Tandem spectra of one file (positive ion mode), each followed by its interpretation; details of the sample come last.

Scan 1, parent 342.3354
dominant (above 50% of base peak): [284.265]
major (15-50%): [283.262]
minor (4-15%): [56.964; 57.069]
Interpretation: The ion is C21H44NO2+. Much of the strong signal is not assigned to this ion. RT = 747 s

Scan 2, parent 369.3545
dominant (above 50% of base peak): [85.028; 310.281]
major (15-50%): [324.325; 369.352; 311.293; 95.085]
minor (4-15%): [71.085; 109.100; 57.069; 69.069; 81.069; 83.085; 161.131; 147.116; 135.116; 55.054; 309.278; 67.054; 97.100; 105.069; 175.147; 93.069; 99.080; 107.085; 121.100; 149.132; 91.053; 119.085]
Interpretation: Ion C23H46NO2+, likely [M]+ of C23H46NO2; structure open. What was isolated is the M+1 isotope of that ion. RT = 748 s

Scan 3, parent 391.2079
dominant (above 50% of base peak): [149.022 [C8H5O3+]; 391.207 [precursor]]
major (15-50%): [169.046 [C6H10NaO4+]]
minor (4-15%): [57.069 [C4H9+]; 71.085 [C5H11+]; 373.198; 167.033 [C8H7O4+]; 327.215 [C18H31O5+]; 93.069 [C7H9+]]
Interpretation: Ion C20H32NaO6+, likely [M+Na]+ of C20H32O6; structure open. This scan alone may not settle the call. RT = 748 s

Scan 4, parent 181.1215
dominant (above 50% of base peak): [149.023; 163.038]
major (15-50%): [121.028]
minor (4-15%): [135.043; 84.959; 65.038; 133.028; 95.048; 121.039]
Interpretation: The ion is C11H17O2+. This scan alone may not settle the call. Much of the strong signal is not assigned to this ion. RT = 749 s

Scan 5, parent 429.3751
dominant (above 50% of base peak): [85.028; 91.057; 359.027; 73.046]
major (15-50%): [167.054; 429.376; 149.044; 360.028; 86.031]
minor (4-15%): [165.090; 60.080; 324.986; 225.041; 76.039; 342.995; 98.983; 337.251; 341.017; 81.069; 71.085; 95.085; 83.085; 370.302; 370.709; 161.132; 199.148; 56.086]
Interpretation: Small ions: 95.085 C7H11+, 85.028 C4H5O2+, 83.085 C6H11+, 81.069 C6H9+, 76.039 C2H6NO2+, 71.085 C5H11+, 60.080 C3H10N+. Often a marker: 85.028 (the acylcarnitine marker); isomers are possible. RT = 749 s

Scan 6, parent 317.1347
dominant (above 50% of base peak): [317.134 [precursor]; 189.015 [C8H6NaO4+]; 169.119 [C8H18NaO2+]]
major (15-50%): [69.069 [C5H9+]]
minor (4-15%): [202.057; 171.004; 299.199; 105.069 [C8H9+]; 131.085 [C10H11+]; 285.166; 81.069 [C6H9+]; 93.069 [C7H9+]; 119.085 [C9H11+]; 145.100 [C11H13+]; 147.080 [C10H11O+]; 55.054 [C4H7+]; 95.085 [C7H11+]; 67.054 [C5H7+]; 91.054 [C7H7+]; 117.069 [C9H9+]; 201.054; 71.085 [C5H11+]; 79.054 [C6H7+]; 187.148; 87.043 [C4H7O2+]; 143.084 [C11H11+]; 133.064 [C9H9O+]; 201.127 [C14H17O+]]
Interpretation: Tentatively Mono(2-ethyl-5-hydroxyhexyl)phthalate, CCC(CCC(C)O)COC(=O)c1ccccc1C(=O)O or a related isomer (C16H22O5, [M+Na]+). RT = 749 s.
Structure candidates for C16H22O5 [M+Na]+, most likely first: 22% Mono(2-ethyl-5-hydroxyhexyl)phthalate, CCC(CCC(C)O)COC(=O)c1ccccc1C(=O)O; 78% none of these

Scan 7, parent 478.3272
dominant (above 50% of base peak): [86.096 [C5H12N+]; 478.327 [precursor]]
major (15-50%): [163.015 [C5H8O4P+]; 124.999 [C2H6O4P+]; 419.255]
minor (4-15%): [184.073 [C5H15NO4P+]; 57.070 [C4H9+]; 71.085 [C5H11+]; 181.025 [C5H10O5P+]; 71.073; 95.085 [C7H11+]; 85.101 [C6H13+]]
Interpretation: Tentatively the lipid LPC 16:0 (C24H50NO7P, [M+H-H2O]+). RT = 750 s

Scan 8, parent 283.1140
dominant (above 50% of base peak): [57.069 [C4H9+]; 270.993; 268.977; 95.085 [C7H11+]; 81.069 [C6H9+]]
major (15-50%): [69.069 [C5H9+]; 71.085 [C5H11+]; 67.054 [C5H7+]; 55.054 [C4H7+]; 109.100 [C8H13+]; 134.095; 143.085 [C11H11+]; 83.085 [C6H11+]; 85.101 [C6H13+]; 93.069 [C7H9+]; 131.085 [C10H11+]; 195.116; 171.116; 183.116; 157.100; 129.069 [C10H9+]; 107.085 [C8H11+]; 121.100 [C9H13+]; 199.148; 79.054 [C6H7+]; 135.098; 254.963; 185.095]
Interpretation: Ion formula probably C12H20NaO6+. The call may need more than this one scan. RT = 751 s

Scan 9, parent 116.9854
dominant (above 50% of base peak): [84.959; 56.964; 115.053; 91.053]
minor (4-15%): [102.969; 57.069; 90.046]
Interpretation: Reads as inorganic or metal-containing ion. RT = 751 s

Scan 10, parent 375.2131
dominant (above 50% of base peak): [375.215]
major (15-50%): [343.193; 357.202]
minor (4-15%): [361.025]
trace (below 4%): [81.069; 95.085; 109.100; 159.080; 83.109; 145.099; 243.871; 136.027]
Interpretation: Losses from the precursor: H2O to 357.202. Small ions: 109.100 C8H13+, 95.085 C7H11+, 81.069 C6H9+. RT = 752 s

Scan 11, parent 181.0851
dominant (above 50% of base peak): [181.085 [precursor]; 149.022; 139.038 [C7H7O3+]; 71.049 [C4H7O+]]
major (15-50%): [163.074 [C10H11O2+]; 163.038; 121.028 [C7H5O2+]; 153.054 [C8H9O3+]; 135.043 [C8H7O2+]; 65.038 [C5H5+]; 152.046 [C8H8O3+•]; 84.959; 79.054 [C6H7+]]
minor (4-15%): [95.049 [C6H7O+]; 135.080 [C9H11O+]; 93.069 [C7H9+]; 93.033 [C6H5O+]; 67.054 [C5H7+]; 91.054 [C7H7+]; 57.033 [C3H5O+]; 107.085 [C8H11+]; 108.056 [C7H8O+•]; 95.085 [C7H11+]; 55.054 [C4H7+]; 133.028 [C8H5O2+]; 83.049 [C5H7O+]; 111.043 [C6H7O2+]; 113.023 [C5H5O3+]]
Interpretation: Ion C10H13O3+, likely [M+H]+ of C10H12O3; structure open. RT = 752 s

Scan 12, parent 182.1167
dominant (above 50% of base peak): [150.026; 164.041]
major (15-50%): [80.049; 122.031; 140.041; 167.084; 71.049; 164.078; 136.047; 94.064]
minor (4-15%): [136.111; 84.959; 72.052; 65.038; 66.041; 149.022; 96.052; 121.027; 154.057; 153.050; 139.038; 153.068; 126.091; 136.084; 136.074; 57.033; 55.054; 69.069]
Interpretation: Ion C10H16NO2+, likely [M+H]+ of C10H15NO2; structure open. Much of the strong signal is not assigned to this ion. RT = 752 s

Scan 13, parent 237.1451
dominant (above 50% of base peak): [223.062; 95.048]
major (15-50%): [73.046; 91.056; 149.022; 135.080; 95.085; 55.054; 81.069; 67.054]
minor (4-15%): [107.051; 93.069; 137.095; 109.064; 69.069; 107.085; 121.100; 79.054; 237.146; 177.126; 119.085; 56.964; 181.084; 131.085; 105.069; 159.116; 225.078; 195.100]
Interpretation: Reads as siloxane background ion. This scan alone may not settle the call. RT = 753 s

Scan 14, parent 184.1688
dominant (above 50% of base peak): [86.096 [C5H12N+]; 124.999]
major (15-50%): [98.983; 60.080 [C3H10N+]]
minor (4-15%): [71.072; 104.106 [C5H14NO+]]
Interpretation: Ion formula probably C11H22NO+. RT = 753 s

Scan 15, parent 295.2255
dominant (above 50% of base peak): [278.218; 67.054 [C5H7+]; 55.054 [C4H7+]; 250.154; 81.069 [C6H9+]]
major (15-50%): [71.085 [C5H11+]; 93.069 [C7H9+]; 69.069 [C5H9+]; 179.080; 95.085 [C7H11+]; 79.054 [C6H7+]; 283.029; 152.114; 99.080 [C6H11O+]; 95.048 [C6H7O+]; 166.130; 82.073; 107.085 [C8H11+]; 96.088; 109.100 [C8H13+]; 68.057; 83.085 [C6H11+]; 57.069 [C4H9+]; 97.100 [C7H13+]; 151.111 [C10H15O+]; 94.072; 110.104; 151.085]
Interpretation: Ion C18H31O3+, likely [M+H]+ of C18H30O3; structure open. RT = 753 s

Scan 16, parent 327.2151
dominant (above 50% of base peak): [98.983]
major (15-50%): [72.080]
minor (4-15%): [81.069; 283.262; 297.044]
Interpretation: The ion is C18H31O5+. This scan alone may not settle the call. Much of the strong signal is not assigned to this ion. RT = 754 s

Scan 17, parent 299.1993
dominant (above 50% of base peak): [299.199 [precursor]]
major (15-50%): [271.143; 169.100 [C13H13+]; 129.069 [C10H9+]; 143.084 [C11H11+]; 225.101; 281.189; 155.084 [C12H11+]; 239.117; 105.069 [C8H9+]; 215.142 [C15H19O+]; 183.116 [C14H15+]; 91.053 [C7H7+]; 81.069 [C6H9+]; 117.069 [C9H9+]; 171.116 [C13H15+]; 240.125; 157.100 [C12H13+]; 131.085 [C10H11+]; 55.054 [C4H7+]; 212.130; 185.131 [C14H17+]; 239.178 [C18H23+]; 93.069 [C7H9+]; 119.085 [C9H11+]; 95.085 [C7H11+]; 79.053 [C6H7+]; 159.079 [C11H11O+]]
Interpretation: The ion is C20H27O2+. RT = 754 s

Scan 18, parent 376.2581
dominant (above 50% of base peak): [376.258 [precursor]]
major (15-50%): [57.070 [C4H9+]; 302.185]
minor (4-15%): [209.128 [C11H17N2O2+]; 292.201 [C18H28O3+•]; 293.185; 275.174; 218.128 [C12H16N3O+]]
trace (below 4%): [126.054 [C6H8NO2+]; 358.248; 219.112 [C12H15N2O2+]; 208.144 [C11H18N3O+]; 210.112 [C11H16NO3+]; 125.070 [C6H9N2O+]]
Interpretation: Likely CC(C)(C)C(=O)Nc1cc(NC(=O)C(C)(C)C)cc(NC(=O)C(C)(C)C)c1 (C21H33N3O3, [M+H]+). RT = 754 s.
Structure candidates for C21H33N3O3 [M+H]+, most likely first: 75% CC(C)(C)C(=O)Nc1cc(NC(=O)C(C)(C)C)cc(NC(=O)C(C)(C)C)c1; 25% none of these

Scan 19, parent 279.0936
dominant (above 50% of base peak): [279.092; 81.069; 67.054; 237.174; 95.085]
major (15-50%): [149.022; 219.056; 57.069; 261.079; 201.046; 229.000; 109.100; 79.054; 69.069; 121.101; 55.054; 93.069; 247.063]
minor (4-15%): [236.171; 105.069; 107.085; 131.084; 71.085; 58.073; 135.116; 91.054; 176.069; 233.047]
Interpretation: Ion formula probably C18H16OP+. RT = 754 s

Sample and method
Organism: Homo sapiens
MS platform: Orbitrap Fusion Lumos
Study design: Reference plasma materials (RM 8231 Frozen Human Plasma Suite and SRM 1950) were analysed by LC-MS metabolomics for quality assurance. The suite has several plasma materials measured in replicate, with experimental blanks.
Method: C18 HSS T3, positive mode
Group: suite 3 material A
Material: plasma (NIST RM 8231 suite)
Extract: cold ethanol protein precipitation
Dataset: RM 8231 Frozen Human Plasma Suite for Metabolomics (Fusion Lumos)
